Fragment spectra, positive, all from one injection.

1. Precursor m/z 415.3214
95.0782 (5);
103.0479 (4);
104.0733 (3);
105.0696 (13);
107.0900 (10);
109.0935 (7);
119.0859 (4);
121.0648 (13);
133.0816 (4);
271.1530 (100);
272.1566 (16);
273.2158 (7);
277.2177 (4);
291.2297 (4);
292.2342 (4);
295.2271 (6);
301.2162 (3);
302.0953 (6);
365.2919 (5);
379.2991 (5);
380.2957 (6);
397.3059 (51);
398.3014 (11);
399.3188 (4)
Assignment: C27H43O3+; most likely C27H42O3 as [M+H]+. No structure assigned. Some main peaks are unassigned, so the spectrum may be mixed. tR 1554 s.

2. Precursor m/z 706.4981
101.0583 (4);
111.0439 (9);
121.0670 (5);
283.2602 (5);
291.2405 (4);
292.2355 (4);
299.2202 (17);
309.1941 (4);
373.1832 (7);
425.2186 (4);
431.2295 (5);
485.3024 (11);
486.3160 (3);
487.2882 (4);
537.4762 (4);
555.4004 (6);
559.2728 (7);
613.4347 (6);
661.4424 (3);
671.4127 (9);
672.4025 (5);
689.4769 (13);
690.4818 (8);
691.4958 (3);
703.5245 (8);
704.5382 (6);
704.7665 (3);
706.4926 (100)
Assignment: Losses from the precursor: C2H7N to 661.4424. tR 1638 s.

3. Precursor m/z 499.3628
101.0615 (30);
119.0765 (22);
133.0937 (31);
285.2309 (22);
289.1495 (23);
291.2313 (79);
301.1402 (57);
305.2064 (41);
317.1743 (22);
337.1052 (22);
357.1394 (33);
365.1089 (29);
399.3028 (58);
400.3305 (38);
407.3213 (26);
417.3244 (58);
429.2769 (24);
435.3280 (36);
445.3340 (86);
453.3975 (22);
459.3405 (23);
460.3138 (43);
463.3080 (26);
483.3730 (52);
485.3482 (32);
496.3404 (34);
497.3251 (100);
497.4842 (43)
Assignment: Best ion formula, uncertain: C28H51O7+. This ion alone may not settle the call. Some main peaks are unassigned, so the spectrum may be mixed. tR 1627 s.

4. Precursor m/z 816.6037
320.2483 (5);
335.7563 (4);
337.2473 (8) (C24H33O+);
338.2637 (5) (C20H36NO3+);
355.2592 (100) (C24H35O2+);
355.7189 (4);
355.9848 (4);
356.2639 (69);
357.2650 (21);
373.2700 (14) (C24H37O3+);
389.3259 (4) (C22H45O5+);
710.5194 (4);
727.5086 (4) (C44H71O8+ loss of C4H11NO);
728.5327 (12);
746.5533 (15) (C44H76NO8+ loss of C4H6O);
747.5613 (5);
754.6187 (4);
763.5336 (6);
764.5530 (24);
765.5767 (5);
781.5599 (13) (C48H77O8+ loss of H2O + NH3);
782.5538 (18) (C47H76NO8+ loss of CH6O);
783.5720 (10);
784.5346 (4);
799.5595 (16) (C48H79O9+ loss of NH3);
800.5750 (28);
801.6029 (6);
816.6021 (26) (C48H82NO9+ precursor)
Assignment: Best ion formula, uncertain: C48H82NO9+. A better scan would help confirm this. (p = 0.70). tR 1615 s.
Candidates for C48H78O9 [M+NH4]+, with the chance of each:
- CC(CCC(=O)OC1CCC2(C)C(C1)CC(O)C1C2CC(O)C2(C)C(C(C)CCC(=O)O)CCC12)C1CCC2C3C(O)CC4CC(O)CCC4(C)C3CC(O)C12C 0.24
- not listed 0.76

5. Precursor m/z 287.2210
91.0522 (22) (C7H7+);
93.0688 (58) (C7H9+);
95.0820 (56);
97.0632 (26) (C6H9O+);
101.0560 (21);
105.0625 (5);
121.0988 (100) (C9H13+);
131.0845 (30) (C10H11+);
139.1097 (60) (C9H15O+);
269.2546 (31);
271.2019 (22);
284.3120 (33);
285.3336 (16)
Assignment: C16H31O4+; most likely C16H30O4 as [M+H]+. No structure assigned. (p = 0.77). tR 1614 s.

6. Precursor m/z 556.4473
91.0515 (4);
105.0680 (15) (C8H9+);
133.0895 (7);
291.2062 (3);
301.2775 (4);
307.3183 (3);
315.1538 (4);
327.1950 (7);
331.2517 (3);
345.2249 (4);
371.2262 (100) (C16H35O9+);
372.2307 (14);
399.2942 (3);
403.2279 (6);
413.2998 (13);
423.3107 (9);
472.3230 (3);
519.2849 (6);
539.4348 (6);
540.4089 (4);
543.3796 (6);
553.5690 (5);
554.3503 (7);
556.4460 (22)
Assignment: Best ion formula, uncertain: C28H62NO9+. A better scan would help confirm this. (p = 0.60). tR 1594 s.
Candidates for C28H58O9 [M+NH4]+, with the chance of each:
- Octaethylene glycol monododecyl ether, CCCCCCCCCCCCOCCOCCOCCOCCOCCOCCOCCOCCO 0.25
- CC(C)CC(C)CC(CC(C)C)OCCOCCOCCOCCOCCOCCOCCOCCO 0.03
- not listed 0.72

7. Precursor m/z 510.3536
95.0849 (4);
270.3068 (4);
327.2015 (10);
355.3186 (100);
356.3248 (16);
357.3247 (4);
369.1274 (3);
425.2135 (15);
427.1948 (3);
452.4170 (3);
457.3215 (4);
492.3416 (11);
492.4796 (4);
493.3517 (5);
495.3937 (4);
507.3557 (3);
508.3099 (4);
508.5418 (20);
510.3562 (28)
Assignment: Losses from the precursor: H2O to 492.3416. Tentative formulas, best first: C32H48NO4+ (score 0.37, explains 52%); C27H48N3O6+ (score 0.28, explains 58%). tR 1623 s.

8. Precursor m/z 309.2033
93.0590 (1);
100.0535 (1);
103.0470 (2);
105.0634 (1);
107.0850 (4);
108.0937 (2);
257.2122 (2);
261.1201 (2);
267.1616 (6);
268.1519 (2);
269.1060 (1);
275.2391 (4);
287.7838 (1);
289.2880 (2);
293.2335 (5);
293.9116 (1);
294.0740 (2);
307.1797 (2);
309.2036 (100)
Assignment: Best ion formula, uncertain: C16H30NaO4+. This ion alone may not settle the call. tR 1612 s.

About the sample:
Organism: Bacteria (unidentified marine isolate)
MS platform: micrOTOF-Q II
Extract: ethyl acetate
Insecticidal activity class: C
Medium: A1 liquid medium
Material: bacterial culture extract
Method: C18 reverse phase, ESI positive, micrOTOF-Q II
Title: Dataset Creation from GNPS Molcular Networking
